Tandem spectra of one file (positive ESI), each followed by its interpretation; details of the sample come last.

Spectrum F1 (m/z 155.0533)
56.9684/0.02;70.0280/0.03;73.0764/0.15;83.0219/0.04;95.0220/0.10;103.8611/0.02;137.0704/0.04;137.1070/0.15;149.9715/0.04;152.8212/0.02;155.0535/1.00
Unassigned. tR 3.3 min.

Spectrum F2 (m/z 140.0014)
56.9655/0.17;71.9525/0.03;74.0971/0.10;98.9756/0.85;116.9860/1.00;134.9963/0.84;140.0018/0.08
Reads as inorganic or metal-containing ion. tR 3.3 min.

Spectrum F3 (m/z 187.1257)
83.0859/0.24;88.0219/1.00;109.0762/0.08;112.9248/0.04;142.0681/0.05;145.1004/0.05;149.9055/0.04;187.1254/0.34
[M+H]+ of C9H18N2S; a weak lead is 3-cyclohexyl-1,1-dimethylthiourea, CN(C)C(=S)NC1CCCCC1 or something close to it. tR 3.3 min.
Assigned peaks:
- 187.1254 precursor
- 142.0681 C7H12NS+
- 109.0762 C6H9N2+
- 88.0219 C3H6NS+
- 83.0859 C6H11+
Chance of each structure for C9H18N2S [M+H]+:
- 3-cyclohexyl-1,1-dimethylthiourea, CN(C)C(=S)NC1CCCCC1, p=0.43
- none of these, p=0.57

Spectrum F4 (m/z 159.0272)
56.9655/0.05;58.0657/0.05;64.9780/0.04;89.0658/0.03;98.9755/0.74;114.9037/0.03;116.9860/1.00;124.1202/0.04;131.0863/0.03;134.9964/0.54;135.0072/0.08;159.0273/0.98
Reads as inorganic or metal-containing ion. tR 3.4 min.

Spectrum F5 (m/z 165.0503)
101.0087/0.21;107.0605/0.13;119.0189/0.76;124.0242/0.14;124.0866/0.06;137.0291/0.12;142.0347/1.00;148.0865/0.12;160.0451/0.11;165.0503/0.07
Reads as magnesium adduct ion (MgC6H9N2O2+). tR 3.4 min.

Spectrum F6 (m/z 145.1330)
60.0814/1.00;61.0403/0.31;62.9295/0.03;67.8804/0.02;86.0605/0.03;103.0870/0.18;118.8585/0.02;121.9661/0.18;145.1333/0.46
[M+H]+ of C7H16N2O; a weak lead is 1,3-Dipropan-2-ylurea, CC(C)NC(=O)NC(C)C or something close to it. Likely class: Organic carbonic acids and derivatives. tR 3.4 min.
Assigned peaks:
- 145.1333 precursor
- 103.0870 C4H11N2O+
- 60.0814 C3H10N+
Chance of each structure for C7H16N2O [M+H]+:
- 1,3-Dipropan-2-ylurea, CC(C)NC(=O)NC(C)C, p=0.40
- none of these, p=0.60

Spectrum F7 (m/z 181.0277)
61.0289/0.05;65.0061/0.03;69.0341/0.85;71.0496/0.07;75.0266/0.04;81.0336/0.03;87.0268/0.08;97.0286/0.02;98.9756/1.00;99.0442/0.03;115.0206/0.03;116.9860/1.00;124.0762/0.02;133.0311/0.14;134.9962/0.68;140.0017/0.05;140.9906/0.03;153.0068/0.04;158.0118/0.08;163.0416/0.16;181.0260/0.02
Reads as calcium adduct ion (CaC6H9N2O2+). A better scan would help confirm this. tR 3.4 min.

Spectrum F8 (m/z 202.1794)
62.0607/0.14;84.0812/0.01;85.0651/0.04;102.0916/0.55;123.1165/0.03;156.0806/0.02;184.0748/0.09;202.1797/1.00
[M+H]+ of C11H23NO2; a weak lead is 4-Hydroxy-1-(2-hydroxyethyl)-2,2,6,6-tetramethylpiperidine, CC1(C)CC(O)CC(C)(C)N1CCO or something close to it. Likely class: Piperidines. tR 3.4 min.
Assigned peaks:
- 202.1797 precursor
- 123.1165 C9H15+
- 102.0916 C5H12NO+
- 85.0651 C5H9O+
- 62.0607 C2H8NO+
Chance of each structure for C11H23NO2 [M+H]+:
- 4-Hydroxy-1-(2-hydroxyethyl)-2,2,6,6-tetramethylpiperidine, CC1(C)CC(O)CC(C)(C)N1CCO, p=0.39
- 1-(2-hydroxyethyl)-2,2,5,6-tetramethylpiperidin-4-ol, CC1C(O)CC(C)(C)N(CCO)C1C, p=0.04
- 1-(2-hydroxyethyl)-2,2,5,5-tetramethylpiperidin-4-ol, CC1(C)CN(CCO)C(C)(C)CC1O, p=0.04
- none of these, p=0.53

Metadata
Sample origin: Homo sapiens
Mass spectrometer: Q-Exactive HF
This injection: treatment: before mindfulness training (control); time: before training
Study: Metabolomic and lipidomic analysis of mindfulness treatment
